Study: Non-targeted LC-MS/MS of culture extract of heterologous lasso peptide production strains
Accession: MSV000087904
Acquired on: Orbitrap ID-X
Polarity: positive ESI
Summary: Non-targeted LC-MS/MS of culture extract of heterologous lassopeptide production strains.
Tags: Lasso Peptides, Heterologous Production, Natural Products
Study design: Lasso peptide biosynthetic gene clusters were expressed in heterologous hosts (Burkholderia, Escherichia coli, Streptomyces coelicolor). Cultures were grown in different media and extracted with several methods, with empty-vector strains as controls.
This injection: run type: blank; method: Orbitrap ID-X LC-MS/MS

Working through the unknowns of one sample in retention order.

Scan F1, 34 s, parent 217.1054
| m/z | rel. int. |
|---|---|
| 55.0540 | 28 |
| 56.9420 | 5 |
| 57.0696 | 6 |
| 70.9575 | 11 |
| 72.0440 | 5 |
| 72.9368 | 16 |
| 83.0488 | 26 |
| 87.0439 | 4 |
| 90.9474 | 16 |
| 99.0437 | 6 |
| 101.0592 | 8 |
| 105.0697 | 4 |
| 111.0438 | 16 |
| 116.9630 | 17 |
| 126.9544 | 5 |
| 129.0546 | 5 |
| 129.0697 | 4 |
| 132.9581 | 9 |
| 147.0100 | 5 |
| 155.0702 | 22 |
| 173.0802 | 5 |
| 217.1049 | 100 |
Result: Ion formula probably C9H14N4NaO+. This spectrum alone may not be enough to confirm it.

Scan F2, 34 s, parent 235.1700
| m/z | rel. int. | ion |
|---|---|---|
| 56.9646 | 4 |  |
| 57.0696 | 100 | C4H9+ (piece *C(C)(C)C) |
| 72.0441 | 7 |  |
| 72.9367 | 4 |  |
| 116.9630 | 4 |  |
| 123.0437 | 5 | C7H7O2+ |
| 179.1066 | 32 | C11H15O2+ (piece *c1cc(C=O)cc(C(C)(C)C)c1O) |
| 235.1695 | 36 | C15H23O2+ (precursor) |
Result: Likely 3,5-Ditert-butyl-4-hydroxybenzaldehyde, CC(C)(C)c1cc(C=O)cc(C(C)(C)C)c1O (C15H22O2, [M+H]+). This scan alone may not settle the call.
Structure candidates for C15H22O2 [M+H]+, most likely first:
  3,5-Ditert-butyl-4-hydroxybenzaldehyde, CC(C)(C)c1cc(C=O)cc(C(C)(C)C)c1O: 0.77
  3,5-Di-tert-butylsalicylaldehyde, CC(C)(C)c1cc(C=O)c(O)c(C(C)(C)C)c1: 0.05
  not listed: 0.18

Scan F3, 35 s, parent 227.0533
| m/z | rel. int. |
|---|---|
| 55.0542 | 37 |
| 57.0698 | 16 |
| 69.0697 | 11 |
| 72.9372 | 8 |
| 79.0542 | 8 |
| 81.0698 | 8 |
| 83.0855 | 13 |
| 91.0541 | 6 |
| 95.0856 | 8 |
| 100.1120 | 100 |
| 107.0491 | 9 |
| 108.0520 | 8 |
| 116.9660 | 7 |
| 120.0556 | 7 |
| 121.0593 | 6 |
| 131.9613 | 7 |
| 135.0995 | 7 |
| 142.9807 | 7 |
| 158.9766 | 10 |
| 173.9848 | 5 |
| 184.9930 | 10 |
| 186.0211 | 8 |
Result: Ion formula probably C8H12NaO6+. Another ion of the same compound would help confirm this. Some main peaks are unassigned, so the spectrum may be mixed.

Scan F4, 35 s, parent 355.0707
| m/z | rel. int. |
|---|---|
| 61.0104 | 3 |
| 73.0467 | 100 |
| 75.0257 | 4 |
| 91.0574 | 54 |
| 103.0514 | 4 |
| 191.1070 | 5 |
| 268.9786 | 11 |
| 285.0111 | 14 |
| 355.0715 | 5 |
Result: Reads as siloxane background ion.

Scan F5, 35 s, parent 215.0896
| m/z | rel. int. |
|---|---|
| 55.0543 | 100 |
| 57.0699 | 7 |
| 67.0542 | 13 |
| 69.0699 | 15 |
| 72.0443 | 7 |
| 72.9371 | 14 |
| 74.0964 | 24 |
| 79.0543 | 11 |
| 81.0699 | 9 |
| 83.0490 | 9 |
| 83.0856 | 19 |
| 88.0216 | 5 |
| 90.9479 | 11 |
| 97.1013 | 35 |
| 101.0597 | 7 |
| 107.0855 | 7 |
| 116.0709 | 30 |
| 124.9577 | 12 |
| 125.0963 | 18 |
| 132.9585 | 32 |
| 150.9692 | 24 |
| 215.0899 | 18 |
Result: Fragments with one fitting formula: 107.0855 C8H11+, 97.1013 C7H13+, 83.0856 C6H11+, 81.0699 C6H9+, 79.0543 C6H7+, 72.0443 C3H6NO+, 69.0699 C5H9+, 67.0542 C5H7+, 57.0699 C4H9+, 55.0543 C4H7+. No confident formula. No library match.

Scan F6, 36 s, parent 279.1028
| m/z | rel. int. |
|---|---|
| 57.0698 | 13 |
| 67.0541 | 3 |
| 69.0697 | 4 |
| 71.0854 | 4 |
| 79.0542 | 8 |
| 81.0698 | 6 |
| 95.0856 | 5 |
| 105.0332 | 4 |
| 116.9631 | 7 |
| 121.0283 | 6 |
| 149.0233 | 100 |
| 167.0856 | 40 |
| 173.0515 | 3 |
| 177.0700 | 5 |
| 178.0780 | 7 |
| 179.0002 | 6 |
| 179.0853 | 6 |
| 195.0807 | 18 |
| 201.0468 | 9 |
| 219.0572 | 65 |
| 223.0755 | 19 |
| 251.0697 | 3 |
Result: Fragments with one fitting formula: 81.0698 C6H9+, 79.0542 C6H7+, 57.0698 C4H9+. No confident formula. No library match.

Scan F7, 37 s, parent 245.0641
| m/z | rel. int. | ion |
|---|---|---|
| 55.0541 | 5 | C4H7+ |
| 57.0699 | 8 | C4H9+ |
| 58.0522 | 3 |  |
| 61.0284 | 24 | C2H5O2+ |
| 62.0236 | 3 |  |
| 69.0698 | 3 | C5H9+ |
| 81.0700 | 5 | C6H9+ |
| 90.9478 | 5 |  |
| 91.0539 | 3 | C7H7+ |
| 103.0390 | 24 | C4H7O3+ |
| 109.1000 | 3 |  |
| 185.0426 | 21 | C6H10NaO5+ |
| 190.9851 | 4 |  |
| 197.8966 | 4 |  |
| 200.9698 | 6 |  |
| 215.0534 | 49 | C7H12NaO6+ |
| 245.0641 | 100 | C8H14NaO7+ (precursor) |
Result: Ion formula probably C8H14NaO7+.

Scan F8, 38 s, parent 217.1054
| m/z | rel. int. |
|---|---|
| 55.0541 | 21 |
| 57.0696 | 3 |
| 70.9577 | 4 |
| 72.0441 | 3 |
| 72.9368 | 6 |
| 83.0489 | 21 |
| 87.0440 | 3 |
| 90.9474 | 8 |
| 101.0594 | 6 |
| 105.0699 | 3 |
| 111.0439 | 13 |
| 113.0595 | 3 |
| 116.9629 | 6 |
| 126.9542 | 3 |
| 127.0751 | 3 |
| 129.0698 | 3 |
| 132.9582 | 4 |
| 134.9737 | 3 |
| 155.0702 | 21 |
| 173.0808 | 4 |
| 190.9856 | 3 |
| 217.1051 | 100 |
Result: Ion formula probably C9H14N4NaO+. This spectrum alone may not be enough to confirm it.

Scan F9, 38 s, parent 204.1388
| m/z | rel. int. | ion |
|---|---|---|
| 55.0543 | 2 | C4H7+ |
| 55.9344 | 3 |  |
| 57.0699 | 3 | C4H9+ |
| 72.9371 | 2 |  |
| 73.9450 | 1 |  |
| 74.9373 | 1 |  |
| 90.9476 | 2 |  |
| 107.0731 | 1 |  |
| 115.9668 | 1 |  |
| 120.0811 | 1 | C8H10N+ |
| 122.0603 | 3 | C7H8NO+ |
| 147.0687 | 1 |  |
| 148.0756 | 1 | C9H10NO+ |
| 153.0166 | 2 |  |
| 162.9903 | 1 |  |
| 171.1134 | 1 |  |
| 174.0920 | 3 | C11H12NO+ |
| 181.0119 | 2 |  |
| 186.1362 | 1 |  |
| 188.1076 | 11 | C12H14NO+ |
| 189.1154 | 20 | C12H15NO+• |
| 204.1391 | 100 | C13H18NO+ (precursor) |
Result: Ion C13H18NO+, likely [M+H]+ of C13H17NO; structure open.

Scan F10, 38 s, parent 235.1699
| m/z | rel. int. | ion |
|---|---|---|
| 56.9647 | 4 |  |
| 57.0698 | 100 | C4H9+ |
| 72.0443 | 12 |  |
| 116.9632 | 4 |  |
| 123.0441 | 6 | C7H7O2+ |
| 179.1070 | 34 | C11H15O2+ |
| 235.1701 | 37 | C15H23O2+ (precursor) |
Result: [M+H]+ of C15H22O2; a weak lead is 3,5-Ditert-butyl-4-hydroxybenzaldehyde, CC(C)(C)c1cc(C=O)cc(C(C)(C)C)c1O or something close to it.
Structure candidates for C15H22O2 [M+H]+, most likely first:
  3,5-Ditert-butyl-4-hydroxybenzaldehyde, CC(C)(C)c1cc(C=O)cc(C(C)(C)C)c1O: 0.39
  3,5-Di-tert-butylsalicylaldehyde, CC(C)(C)c1cc(C=O)c(O)c(C(C)(C)C)c1: 0.06
  not listed: 0.55

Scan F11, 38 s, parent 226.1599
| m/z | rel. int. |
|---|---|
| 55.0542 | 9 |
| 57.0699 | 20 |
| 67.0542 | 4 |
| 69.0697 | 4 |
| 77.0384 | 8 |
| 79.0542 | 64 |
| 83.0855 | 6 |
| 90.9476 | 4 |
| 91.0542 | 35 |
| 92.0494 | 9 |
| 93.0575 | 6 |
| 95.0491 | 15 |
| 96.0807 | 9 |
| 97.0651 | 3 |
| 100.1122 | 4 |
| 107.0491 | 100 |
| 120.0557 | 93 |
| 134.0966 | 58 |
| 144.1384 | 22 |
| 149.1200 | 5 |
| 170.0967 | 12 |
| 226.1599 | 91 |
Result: The ion is C16H20N+.

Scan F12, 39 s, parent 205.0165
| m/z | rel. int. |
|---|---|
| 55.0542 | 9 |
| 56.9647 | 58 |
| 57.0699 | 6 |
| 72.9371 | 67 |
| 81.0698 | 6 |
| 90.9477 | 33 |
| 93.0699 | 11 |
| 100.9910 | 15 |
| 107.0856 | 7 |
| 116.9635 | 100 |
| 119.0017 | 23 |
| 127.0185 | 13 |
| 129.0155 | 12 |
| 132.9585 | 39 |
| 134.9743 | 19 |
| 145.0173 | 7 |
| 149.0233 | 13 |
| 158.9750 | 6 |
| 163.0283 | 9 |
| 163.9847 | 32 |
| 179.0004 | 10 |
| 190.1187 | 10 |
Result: Fragments with one fitting formula: 81.0698 C6H9+, 55.0542 C4H7+. No confident formula. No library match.

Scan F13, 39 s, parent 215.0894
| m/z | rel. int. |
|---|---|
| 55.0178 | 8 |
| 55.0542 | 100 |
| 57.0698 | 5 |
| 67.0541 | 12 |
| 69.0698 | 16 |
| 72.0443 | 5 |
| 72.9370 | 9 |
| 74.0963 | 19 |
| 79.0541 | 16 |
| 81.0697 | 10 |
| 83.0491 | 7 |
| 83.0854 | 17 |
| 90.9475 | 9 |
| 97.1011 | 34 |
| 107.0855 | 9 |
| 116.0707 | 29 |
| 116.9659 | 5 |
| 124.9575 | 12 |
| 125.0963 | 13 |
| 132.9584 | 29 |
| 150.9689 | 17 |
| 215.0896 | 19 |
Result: Fragments with one fitting formula: 107.0855 C8H11+, 97.1011 C7H13+, 83.0854 C6H11+, 81.0697 C6H9+, 79.0541 C6H7+, 72.0443 C3H6NO+, 69.0698 C5H9+, 67.0541 C5H7+, 57.0698 C4H9+, 55.0542 C4H7+, 55.0178 C3H3O+. No confident formula. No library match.

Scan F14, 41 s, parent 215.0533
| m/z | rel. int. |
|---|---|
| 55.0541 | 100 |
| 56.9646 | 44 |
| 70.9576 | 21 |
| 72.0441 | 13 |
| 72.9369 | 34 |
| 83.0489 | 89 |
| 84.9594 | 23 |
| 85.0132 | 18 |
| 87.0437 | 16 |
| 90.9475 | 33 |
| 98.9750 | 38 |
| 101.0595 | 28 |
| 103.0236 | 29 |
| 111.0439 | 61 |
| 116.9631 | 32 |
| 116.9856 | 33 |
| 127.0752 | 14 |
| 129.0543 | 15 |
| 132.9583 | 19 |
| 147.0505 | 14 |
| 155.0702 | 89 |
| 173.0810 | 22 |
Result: Fragments with one fitting formula: 87.0437 C4H7O2+, 72.0441 C3H6NO+, 55.0541 C4H7+. No confident formula. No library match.

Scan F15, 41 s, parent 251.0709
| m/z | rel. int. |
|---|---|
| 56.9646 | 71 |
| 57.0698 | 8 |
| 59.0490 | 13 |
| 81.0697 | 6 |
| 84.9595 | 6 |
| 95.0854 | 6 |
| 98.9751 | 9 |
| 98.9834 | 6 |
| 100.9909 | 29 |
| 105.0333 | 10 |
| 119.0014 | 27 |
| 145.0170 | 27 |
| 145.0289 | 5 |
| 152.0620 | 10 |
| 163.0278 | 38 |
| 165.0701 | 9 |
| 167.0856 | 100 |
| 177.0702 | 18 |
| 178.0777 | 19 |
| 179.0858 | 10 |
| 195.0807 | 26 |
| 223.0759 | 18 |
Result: The ion is C16H11O3+.

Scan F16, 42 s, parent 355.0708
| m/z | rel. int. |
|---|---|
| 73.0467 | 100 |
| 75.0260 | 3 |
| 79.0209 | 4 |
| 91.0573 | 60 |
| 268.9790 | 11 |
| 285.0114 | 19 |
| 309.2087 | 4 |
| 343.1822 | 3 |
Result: Reads as siloxane background ion.

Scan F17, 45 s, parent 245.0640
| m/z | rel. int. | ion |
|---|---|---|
| 55.0542 | 3 | C4H7+ |
| 61.0282 | 25 | C2H5O2+ |
| 103.0387 | 23 | C4H7O3+ |
| 110.1462 | 2 |  |
| 149.1978 | 2 |  |
| 185.0421 | 22 | C6H10NaO5+ |
| 215.0527 | 47 | C7H12NaO6+ |
| 245.0635 | 100 | C8H14NaO7+ (precursor) |
Result: Ion formula probably C8H14NaO7+.

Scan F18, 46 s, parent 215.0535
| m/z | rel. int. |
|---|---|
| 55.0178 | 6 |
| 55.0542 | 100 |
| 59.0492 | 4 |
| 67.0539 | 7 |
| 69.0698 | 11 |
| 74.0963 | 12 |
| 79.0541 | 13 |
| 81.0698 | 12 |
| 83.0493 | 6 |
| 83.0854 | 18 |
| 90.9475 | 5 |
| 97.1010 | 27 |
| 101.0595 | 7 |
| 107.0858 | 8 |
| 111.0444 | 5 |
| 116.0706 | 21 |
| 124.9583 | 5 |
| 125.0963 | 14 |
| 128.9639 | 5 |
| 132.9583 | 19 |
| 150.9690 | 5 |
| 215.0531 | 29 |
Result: Fragments with one fitting formula: 81.0698 C6H9+, 79.0541 C6H7+, 69.0698 C5H9+, 67.0539 C5H7+, 55.0542 C4H7+, 55.0178 C3H3O+. No confident formula. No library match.

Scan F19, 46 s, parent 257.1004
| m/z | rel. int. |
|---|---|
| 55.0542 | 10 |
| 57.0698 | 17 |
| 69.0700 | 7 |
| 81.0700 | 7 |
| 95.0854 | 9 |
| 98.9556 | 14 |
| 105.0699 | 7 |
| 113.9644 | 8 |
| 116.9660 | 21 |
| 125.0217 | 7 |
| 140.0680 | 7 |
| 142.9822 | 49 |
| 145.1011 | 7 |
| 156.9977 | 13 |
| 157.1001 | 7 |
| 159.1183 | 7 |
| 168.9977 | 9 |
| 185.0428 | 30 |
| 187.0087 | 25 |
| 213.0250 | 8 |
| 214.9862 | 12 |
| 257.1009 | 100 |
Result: Ion formula probably C11H14N4NaO2+. Another ion of the same compound would help confirm this.

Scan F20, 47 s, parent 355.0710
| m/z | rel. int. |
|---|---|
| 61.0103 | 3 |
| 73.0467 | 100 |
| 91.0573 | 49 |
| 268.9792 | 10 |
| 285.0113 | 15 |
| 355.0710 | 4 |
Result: Reads as siloxane background ion.

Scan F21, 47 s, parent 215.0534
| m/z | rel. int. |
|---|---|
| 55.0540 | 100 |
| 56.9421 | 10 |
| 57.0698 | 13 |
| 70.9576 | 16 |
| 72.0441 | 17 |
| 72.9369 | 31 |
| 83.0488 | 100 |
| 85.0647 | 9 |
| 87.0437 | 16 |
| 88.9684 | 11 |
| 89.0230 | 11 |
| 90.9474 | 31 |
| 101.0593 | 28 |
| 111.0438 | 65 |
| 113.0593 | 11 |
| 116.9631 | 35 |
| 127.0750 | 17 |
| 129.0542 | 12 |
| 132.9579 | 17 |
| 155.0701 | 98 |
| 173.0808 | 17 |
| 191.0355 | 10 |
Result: Fragments with one fitting formula: 89.0230 C3H5O3+, 87.0437 C4H7O2+, 72.0441 C3H6NO+, 57.0698 C4H9+, 55.0540 C4H7+. No confident formula. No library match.

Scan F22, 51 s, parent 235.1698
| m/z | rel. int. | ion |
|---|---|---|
| 57.0702 | 100 | C4H9+ |
| 72.0448 | 7 |  |
| 87.0447 | 3 |  |
| 116.9643 | 4 |  |
| 123.0448 | 5 | C7H7O2+ |
| 179.1084 | 31 |  |
| 235.1720 | 37 | C15H23O2+ (precursor) |
Result: [M+H]+ of C15H22O2; best candidate, uncertain: 3,5-Ditert-butyl-4-hydroxybenzaldehyde, CC(C)(C)c1cc(C=O)cc(C(C)(C)C)c1O.
Structure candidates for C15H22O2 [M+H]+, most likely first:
  3,5-Ditert-butyl-4-hydroxybenzaldehyde, CC(C)(C)c1cc(C=O)cc(C(C)(C)C)c1O: 0.51
  3,5-Di-tert-butylsalicylaldehyde, CC(C)(C)c1cc(C=O)c(O)c(C(C)(C)C)c1: 0.12
  not listed: 0.37
